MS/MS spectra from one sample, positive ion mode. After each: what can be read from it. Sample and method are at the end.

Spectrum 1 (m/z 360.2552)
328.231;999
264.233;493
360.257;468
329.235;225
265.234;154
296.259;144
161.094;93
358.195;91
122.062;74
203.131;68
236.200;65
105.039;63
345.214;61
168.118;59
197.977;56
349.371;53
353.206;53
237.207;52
Best ion formula, uncertain: C22H34NO3+. Another ion of the same compound would help confirm this. RT 241 s.

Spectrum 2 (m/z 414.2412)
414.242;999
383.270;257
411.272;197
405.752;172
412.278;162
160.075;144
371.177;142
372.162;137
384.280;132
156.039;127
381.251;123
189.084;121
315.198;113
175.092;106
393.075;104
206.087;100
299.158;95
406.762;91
Composition C23H37KNO3+; not identified further. Another ion of the same compound would help confirm this. Much of the strong signal is not assigned to this ion. RT 356 s.

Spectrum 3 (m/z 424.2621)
392.233;999 [C23H35ClNO2+ (loss of CH4O)]
169.041;386 [C9H10ClO+]
168.055;308
394.232;280
171.041;228
424.260;220 [C24H39ClNO3+ (precursor)]
393.241;202
395.241;110
186.065;90
170.052;70
110.057;69
133.084;64
421.289;60
304.747;59
250.153;57
261.227;57
146.026;56
207.172;55
Ion C24H39ClNO3+, likely [M+H]+ of C24H38ClNO3; structure open. A better scan would help confirm this. (p = 0.87). RT 416 s.
Possible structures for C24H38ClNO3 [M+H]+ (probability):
  CCCCCC(CC=CCCC(=O)NCC(=CCl)C1=C(C)CCC(C)C1=O)OC 0.44
  none of these 0.56

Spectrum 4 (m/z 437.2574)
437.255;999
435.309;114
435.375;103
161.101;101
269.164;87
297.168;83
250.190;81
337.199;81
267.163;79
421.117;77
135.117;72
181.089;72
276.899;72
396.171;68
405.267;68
Best ion formula, uncertain: C25H38KN2O2+. Another ion of the same compound would help confirm this. RT 424 s.

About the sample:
Organism or sample type: Cyanobacteria
MS platform: maXis
Preparation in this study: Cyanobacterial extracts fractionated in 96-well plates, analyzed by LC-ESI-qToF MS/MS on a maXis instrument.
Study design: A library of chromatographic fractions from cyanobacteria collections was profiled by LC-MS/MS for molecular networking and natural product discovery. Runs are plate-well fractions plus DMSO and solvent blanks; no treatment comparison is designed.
Run details: method: LC-ESI-qToF MS/MS, maXis
Study: Cyanobacteria
